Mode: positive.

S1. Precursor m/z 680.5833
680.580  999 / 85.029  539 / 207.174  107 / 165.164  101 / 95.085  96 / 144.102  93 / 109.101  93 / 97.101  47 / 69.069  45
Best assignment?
Tentative formulas, best first: C41H78NO6+ (score 0.40, explains 92%). Fragments with one fitting formula: 165.164 C12H21+, 144.102 C7H14NO2+, 109.101 C8H13+, 97.101 C7H13+, 95.085 C7H11+, 85.029 C4H5O2+. It comes off at 1323 s.

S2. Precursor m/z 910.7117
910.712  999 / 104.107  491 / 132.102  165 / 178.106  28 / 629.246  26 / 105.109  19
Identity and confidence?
Tentative composition C56H96NO8+. It comes off at 1315 s.

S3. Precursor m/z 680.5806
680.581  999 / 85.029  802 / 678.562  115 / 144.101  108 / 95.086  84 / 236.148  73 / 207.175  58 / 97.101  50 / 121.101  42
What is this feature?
Fragments with one fitting formula: 121.101 C9H13+, 97.101 C7H13+, 95.086 C7H11+, 85.029 C4H5O2+. It comes off at 1310 s.

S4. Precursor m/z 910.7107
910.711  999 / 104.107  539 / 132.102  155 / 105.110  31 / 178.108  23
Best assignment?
Tentative composition C56H96NO8+. It comes off at 1328 s.

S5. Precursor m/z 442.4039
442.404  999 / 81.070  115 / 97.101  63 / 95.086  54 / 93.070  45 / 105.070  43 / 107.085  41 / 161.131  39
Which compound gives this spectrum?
Tentative composition C30H52NO+. A better scan would help confirm this. It comes off at 1318 s.

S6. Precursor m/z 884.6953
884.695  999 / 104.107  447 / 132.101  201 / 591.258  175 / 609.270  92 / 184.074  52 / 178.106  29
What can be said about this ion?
Fragments with one fitting formula: 132.101 C6H14NO2+, 104.107 C5H14NO+. Commonly read as 104.107 (choline), though other structures fit. It comes off at 1329 s.

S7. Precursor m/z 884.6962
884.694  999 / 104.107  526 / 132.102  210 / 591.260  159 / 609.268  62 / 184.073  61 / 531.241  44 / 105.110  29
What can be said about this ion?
Fragments with one fitting formula: 132.102 C6H14NO2+, 104.107 C5H14NO+. Commonly read as 104.107 (choline), though other structures fit. It comes off at 1328 s.

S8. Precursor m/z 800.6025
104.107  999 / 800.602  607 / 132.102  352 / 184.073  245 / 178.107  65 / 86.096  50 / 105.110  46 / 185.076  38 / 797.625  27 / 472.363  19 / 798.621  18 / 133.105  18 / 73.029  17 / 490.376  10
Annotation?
Tentative composition C48H82NO8+. It comes off at 1319 s.

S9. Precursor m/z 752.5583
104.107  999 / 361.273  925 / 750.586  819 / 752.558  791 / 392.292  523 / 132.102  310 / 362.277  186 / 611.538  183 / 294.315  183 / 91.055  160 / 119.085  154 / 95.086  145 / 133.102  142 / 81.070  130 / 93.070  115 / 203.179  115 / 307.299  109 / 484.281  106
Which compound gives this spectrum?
C43H79NO7P+; most likely C43H78NO7P as [M+H]+. No structure assigned. Likely class: Glycerophospholipids. It comes off at 1316 s.

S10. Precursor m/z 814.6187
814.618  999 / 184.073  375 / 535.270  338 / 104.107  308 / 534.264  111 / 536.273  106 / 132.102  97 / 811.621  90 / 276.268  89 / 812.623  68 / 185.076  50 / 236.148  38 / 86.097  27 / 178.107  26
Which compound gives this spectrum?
Fragments with one fitting formula: 132.102 C6H14NO2+, 104.107 C5H14NO+, 86.097 C5H12N+. Commonly read as 104.107 (choline), though other structures fit. It comes off at 1317 s.

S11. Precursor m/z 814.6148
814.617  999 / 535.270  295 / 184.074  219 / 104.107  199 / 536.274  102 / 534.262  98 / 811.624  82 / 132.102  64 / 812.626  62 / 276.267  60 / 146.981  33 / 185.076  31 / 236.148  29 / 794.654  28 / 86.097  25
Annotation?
Fragments with one fitting formula: 132.102 C6H14NO2+, 104.107 C5H14NO+, 86.097 C5H12N+. Commonly read as 104.107 (choline), though other structures fit. It comes off at 1315 s.

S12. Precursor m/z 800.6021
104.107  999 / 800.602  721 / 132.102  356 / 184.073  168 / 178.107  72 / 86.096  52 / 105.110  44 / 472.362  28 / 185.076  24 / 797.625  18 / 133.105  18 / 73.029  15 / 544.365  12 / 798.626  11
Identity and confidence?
Tentative composition C48H82NO8+. It comes off at 1316 s.

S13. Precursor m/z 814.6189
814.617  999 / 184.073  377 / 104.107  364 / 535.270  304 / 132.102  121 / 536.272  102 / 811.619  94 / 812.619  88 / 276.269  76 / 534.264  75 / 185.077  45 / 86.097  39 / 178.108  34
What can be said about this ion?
Fragments with one fitting formula: 132.102 C6H14NO2+, 104.107 C5H14NO+, 86.097 C5H12N+. Commonly read as 104.107 (choline), though other structures fit. It comes off at 1318 s.

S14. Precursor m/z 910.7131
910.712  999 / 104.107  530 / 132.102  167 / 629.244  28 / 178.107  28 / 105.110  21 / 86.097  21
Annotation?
Tentative composition C56H96NO8+. It comes off at 1314 s.

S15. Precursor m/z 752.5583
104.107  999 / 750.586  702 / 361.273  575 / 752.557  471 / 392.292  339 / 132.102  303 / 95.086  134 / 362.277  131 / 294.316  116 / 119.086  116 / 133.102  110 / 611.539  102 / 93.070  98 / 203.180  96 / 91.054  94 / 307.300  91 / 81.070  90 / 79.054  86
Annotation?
C43H79NO7P+; most likely C43H78NO7P as [M+H]+. No structure assigned. Likely class: Glycerophospholipids. It comes off at 1315 s.

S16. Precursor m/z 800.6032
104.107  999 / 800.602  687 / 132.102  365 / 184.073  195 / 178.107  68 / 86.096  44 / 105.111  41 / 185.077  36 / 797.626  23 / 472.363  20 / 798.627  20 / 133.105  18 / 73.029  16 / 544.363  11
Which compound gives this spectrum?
Tentative composition C48H82NO8+. It comes off at 1318 s.

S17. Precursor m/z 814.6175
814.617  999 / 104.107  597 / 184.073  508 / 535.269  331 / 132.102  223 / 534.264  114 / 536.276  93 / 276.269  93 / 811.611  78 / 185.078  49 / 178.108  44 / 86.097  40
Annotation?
Fragments with one fitting formula: 132.102 C6H14NO2+, 104.107 C5H14NO+, 86.097 C5H12N+. Commonly read as 104.107 (choline), though other structures fit. It comes off at 1324 s.

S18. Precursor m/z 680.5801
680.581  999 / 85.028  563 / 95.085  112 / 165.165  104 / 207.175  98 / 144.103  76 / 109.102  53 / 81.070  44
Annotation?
Tentative formulas, best first: C41H78NO6+ (score 0.55, explains 66%). Fragments with one fitting formula: 95.085 C7H11+, 85.028 C4H5O2+, 81.070 C6H9+. It comes off at 1324 s.

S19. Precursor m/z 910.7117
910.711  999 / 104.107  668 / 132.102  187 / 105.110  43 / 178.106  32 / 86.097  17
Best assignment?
Tentative composition C56H96NO8+. It comes off at 1313 s.

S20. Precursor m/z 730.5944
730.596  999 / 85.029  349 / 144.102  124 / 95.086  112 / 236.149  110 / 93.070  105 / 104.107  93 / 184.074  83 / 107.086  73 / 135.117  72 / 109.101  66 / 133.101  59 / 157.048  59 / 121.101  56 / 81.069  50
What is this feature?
Fragments with one fitting formula: 135.117 C10H15+, 133.101 C10H13+, 109.101 C8H13+, 107.086 C8H11+, 104.107 C5H14NO+, 95.086 C7H11+, 93.070 C7H9+, 85.029 C4H5O2+. Commonly read as 104.107 (choline), though other structures fit. It comes off at 1310 s.

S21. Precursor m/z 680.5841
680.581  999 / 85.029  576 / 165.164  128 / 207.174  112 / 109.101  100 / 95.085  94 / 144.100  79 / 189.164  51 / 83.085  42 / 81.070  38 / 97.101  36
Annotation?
Fragments with one fitting formula: 165.164 C12H21+, 109.101 C8H13+, 97.101 C7H13+, 95.085 C7H11+, 85.029 C4H5O2+, 83.085 C6H11+, 81.070 C6H9+. It comes off at 1325 s.

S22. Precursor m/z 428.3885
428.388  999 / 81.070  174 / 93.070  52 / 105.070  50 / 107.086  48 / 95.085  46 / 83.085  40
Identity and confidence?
Composition C29H50NO+; not identified further. A better scan would help confirm this. It comes off at 1311 s.

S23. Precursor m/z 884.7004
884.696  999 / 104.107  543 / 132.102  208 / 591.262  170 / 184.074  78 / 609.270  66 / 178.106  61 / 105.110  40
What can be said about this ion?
Fragments with one fitting formula: 132.102 C6H14NO2+, 104.107 C5H14NO+. Commonly read as 104.107 (choline), though other structures fit. It comes off at 1325 s.

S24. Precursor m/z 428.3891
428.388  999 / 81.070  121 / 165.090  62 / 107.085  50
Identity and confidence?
Composition C29H50NO+; not identified further. A better scan would help confirm this. It comes off at 1314 s.

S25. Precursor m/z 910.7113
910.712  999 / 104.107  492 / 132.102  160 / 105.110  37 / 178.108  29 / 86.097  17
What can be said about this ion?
Tentative composition C56H96NO8+. It comes off at 1329 s.

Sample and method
Source: Orbicella faveolata
MS platform: impact II
Preparation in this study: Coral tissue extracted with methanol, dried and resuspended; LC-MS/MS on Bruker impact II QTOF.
Sample metadata: health: healthy (SCTLD absent); setting: ECA; treatment: amoxicillin and epoxy; material: coral tissue extract; time: Winter
Dataset: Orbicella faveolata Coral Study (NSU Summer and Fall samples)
